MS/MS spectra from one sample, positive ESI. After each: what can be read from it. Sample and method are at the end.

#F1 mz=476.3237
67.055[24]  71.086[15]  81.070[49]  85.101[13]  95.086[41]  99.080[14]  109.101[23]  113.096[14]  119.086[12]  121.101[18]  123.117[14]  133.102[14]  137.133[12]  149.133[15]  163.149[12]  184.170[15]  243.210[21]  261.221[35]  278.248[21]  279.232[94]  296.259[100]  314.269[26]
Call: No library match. Formula candidates: C24H46NO8+ (100% of fragment height). Small ions: 163.149 C12H19+, 149.133 C11H17+, 137.133 C10H17+, 133.102 C10H13+, 123.117 C9H15+, 121.101 C9H13+, 119.086 C9H11+, 113.096 C7H13O+, 109.101 C8H13+, 99.080 C6H11O+, 95.086 C7H11+, 85.101 C6H13+, 81.070 C6H9+, 71.086 C5H11+, 67.055 C5H7+. It comes off at 528 s.

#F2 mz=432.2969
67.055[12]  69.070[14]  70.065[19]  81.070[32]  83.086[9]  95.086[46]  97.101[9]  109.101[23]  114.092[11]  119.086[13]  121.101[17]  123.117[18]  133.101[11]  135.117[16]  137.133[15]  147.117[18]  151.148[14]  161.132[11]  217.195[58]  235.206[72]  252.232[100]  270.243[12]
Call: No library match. Formula candidates: C22H42NO7+ (100% of fragment height). Assuming C22H42NO7+: peaks explained: 270.243 C16H32NO2+, 252.232 C16H30NO+, 235.206 C16H27O+, 217.195 C16H25+, 161.132 C12H17+, 151.148 C11H19+, 147.117 C11H15+, 137.133 C10H17+, 135.117 C10H15+, 133.101 C10H13+, 123.117 C9H15+, 121.101 C9H13+, 119.086 C9H11+, 109.101 C8H13+, 97.101 C7H13+, 95.086 C7H11+, 83.086 C6H11+, 81.070 C6H9+, 69.070 C5H9+, 67.055 C5H7+. Mass differences fit C6H10O5 to 270.243, C6H12O6 to 252.232. It comes off at 531 s.

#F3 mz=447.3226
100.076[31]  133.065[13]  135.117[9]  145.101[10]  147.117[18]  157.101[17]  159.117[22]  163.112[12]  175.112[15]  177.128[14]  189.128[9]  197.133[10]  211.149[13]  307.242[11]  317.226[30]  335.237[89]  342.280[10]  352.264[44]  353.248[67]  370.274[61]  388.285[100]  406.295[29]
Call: Best ion formula, uncertain: C26H43N2O4+. It comes off at 538 s.
Fragment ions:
406.295 C24H40NO4+ loss of C2H3N
388.285 C24H38NO3+ loss of C2H5NO
370.274 C24H36NO2+ loss of C2H7NO2
353.248 C24H33O2+ loss of C2H10N2O2
352.264 C24H34NO+ loss of C2H9NO3
342.280 C23H36NO+
335.237 C24H31O+
317.226 C24H29+
307.242 C23H31+
211.149 C16H19+
197.133 C15H17+
189.128 C13H17O+
177.128 C12H17O+
175.112 C12H15O+
163.112 C11H15O+
159.117 C12H15+
157.101 C12H13+
147.117 C11H15+
145.101 C11H13+
135.117 C10H15+
133.065 C9H9O+
100.076 C5H10NO+

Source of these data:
Organism or sample type: Bacteroides thetaiotaomicron
MS platform: Q Exactive
Preparation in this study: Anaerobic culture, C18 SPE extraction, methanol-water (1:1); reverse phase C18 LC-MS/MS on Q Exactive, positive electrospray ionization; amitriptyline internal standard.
Strain: VPI-5482
Treatment: Buns extract
Extract: C18 SPE, methanol-water (1:1)
Time: 0 h
Medium: PSB
Method: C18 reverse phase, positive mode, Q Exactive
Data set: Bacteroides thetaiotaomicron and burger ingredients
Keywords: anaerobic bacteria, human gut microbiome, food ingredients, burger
